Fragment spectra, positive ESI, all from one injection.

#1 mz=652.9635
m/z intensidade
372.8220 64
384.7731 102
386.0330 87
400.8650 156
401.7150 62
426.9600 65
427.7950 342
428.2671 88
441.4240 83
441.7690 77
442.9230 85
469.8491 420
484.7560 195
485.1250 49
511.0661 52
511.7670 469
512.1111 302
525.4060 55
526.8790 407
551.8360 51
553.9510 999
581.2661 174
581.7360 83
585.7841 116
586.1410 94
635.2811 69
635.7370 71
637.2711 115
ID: Reads as inorganic or metal-containing ion. Observed at 1862 s.

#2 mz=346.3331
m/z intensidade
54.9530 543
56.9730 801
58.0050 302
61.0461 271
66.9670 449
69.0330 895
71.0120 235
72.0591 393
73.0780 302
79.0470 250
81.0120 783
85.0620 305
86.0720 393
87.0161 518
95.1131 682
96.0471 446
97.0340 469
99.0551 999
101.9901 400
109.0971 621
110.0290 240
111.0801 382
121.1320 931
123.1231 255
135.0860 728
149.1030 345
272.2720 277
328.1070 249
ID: Not annotated. Observed at 1862 s.

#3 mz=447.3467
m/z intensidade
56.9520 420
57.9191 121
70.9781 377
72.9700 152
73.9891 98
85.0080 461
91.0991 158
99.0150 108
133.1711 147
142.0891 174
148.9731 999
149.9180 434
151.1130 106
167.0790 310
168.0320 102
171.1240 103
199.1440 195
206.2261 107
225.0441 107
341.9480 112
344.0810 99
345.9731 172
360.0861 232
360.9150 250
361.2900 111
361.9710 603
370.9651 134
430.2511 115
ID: Best ion formula, uncertain: C28H47O4+. Much of the strong signal is not assigned to this ion. Observed at 1863 s.

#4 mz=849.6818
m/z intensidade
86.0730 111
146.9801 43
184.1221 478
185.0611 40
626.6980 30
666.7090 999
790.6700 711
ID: Probably SM 43:2;O2, C48H95N2O6P, as [M+Na]+. A better scan would help confirm this. Observed at 1863 s.

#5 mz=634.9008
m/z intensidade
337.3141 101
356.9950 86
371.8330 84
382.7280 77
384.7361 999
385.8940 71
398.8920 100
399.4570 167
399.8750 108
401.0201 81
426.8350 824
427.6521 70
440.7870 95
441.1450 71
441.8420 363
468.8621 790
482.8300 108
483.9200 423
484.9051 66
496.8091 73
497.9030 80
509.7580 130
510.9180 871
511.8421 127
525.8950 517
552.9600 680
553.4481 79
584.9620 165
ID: Reads as inorganic or metal-containing ion. Observed at 1863 s.

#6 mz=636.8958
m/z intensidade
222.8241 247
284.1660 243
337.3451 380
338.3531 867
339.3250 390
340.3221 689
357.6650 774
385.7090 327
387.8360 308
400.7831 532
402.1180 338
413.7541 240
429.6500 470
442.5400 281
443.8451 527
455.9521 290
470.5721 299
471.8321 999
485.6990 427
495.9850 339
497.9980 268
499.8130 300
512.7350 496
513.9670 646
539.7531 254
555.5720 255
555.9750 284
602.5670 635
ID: Reads as inorganic or metal-containing ion. Observed at 1863 s.

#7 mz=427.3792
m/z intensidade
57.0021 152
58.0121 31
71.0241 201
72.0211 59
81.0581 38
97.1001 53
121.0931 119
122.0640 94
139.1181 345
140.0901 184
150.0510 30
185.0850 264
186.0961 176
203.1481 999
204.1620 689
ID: Best ion formula, uncertain: C26H51O4+. A better scan would help confirm this. Much of the strong signal is not assigned to this ion. Observed at 1863 s.

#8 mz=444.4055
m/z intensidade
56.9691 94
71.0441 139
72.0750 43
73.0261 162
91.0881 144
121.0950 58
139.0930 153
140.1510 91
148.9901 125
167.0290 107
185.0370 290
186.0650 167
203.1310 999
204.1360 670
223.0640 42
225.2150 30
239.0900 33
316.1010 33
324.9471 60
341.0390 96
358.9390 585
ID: Best ion formula, uncertain: C26H54NO4+. Observed at 1863 s.

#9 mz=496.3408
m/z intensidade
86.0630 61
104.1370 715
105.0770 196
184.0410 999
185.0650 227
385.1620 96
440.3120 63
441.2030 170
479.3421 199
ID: Best ion formula, uncertain: C24H51NO7P+. A better scan would help confirm this. Observed at 1864 s.

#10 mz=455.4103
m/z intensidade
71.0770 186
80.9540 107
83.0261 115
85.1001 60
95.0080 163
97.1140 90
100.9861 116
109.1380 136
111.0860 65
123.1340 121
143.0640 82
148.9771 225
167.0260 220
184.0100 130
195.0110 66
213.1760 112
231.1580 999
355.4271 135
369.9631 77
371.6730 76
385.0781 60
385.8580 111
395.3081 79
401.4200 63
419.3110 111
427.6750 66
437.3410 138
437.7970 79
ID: Best ion formula, uncertain: C28H55O4+. Observed at 1864 s.

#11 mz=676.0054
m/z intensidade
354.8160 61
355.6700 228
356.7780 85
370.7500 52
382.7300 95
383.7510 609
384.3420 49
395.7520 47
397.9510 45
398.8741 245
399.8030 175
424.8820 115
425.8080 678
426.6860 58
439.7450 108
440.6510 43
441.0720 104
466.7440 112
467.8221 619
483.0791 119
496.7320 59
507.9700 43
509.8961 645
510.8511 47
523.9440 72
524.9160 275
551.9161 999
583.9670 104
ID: Reads as inorganic or metal-containing ion. Observed at 1864 s.

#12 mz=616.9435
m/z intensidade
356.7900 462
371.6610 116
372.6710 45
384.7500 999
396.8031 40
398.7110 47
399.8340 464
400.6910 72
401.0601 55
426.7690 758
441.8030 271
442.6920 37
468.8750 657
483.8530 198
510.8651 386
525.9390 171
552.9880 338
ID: Reads as inorganic or metal-containing ion. Observed at 1864 s.

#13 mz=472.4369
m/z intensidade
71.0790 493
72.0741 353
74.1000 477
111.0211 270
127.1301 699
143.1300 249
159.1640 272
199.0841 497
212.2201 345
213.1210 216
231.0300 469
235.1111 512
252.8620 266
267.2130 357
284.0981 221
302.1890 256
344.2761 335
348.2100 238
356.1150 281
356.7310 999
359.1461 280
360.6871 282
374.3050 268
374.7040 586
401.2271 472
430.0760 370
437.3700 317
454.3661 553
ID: Best ion formula, uncertain: C28H58NO4+. This ion alone may not settle the call. Much of the strong signal is not assigned to this ion. Observed at 1864 s.

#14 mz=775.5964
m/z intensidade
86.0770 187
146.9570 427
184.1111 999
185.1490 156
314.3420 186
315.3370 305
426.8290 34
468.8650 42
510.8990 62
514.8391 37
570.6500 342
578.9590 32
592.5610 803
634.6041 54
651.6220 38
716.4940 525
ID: Assigned ions: 315.3370 C19H43N2O+, 314.3420 C20H44NO+, 184.1111 C13H14N+. Probably PC 34:2, C42H80NO8P, as [M+NH4]+. Observed at 1865 s.

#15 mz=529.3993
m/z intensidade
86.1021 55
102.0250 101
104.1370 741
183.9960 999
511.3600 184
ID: Best ion formula, uncertain: C32H53N2O4+. A better scan would help confirm this. Much of the strong signal is not assigned to this ion. Observed at 1865 s.

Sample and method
Sample origin: Homo sapiens
Instrument: Orbitrap Eclipse
Study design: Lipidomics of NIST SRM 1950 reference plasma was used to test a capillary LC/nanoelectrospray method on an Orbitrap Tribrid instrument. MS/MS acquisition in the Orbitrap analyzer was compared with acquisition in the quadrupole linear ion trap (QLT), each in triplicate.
Method: MS/MS in quadrupole linear ion trap
Material: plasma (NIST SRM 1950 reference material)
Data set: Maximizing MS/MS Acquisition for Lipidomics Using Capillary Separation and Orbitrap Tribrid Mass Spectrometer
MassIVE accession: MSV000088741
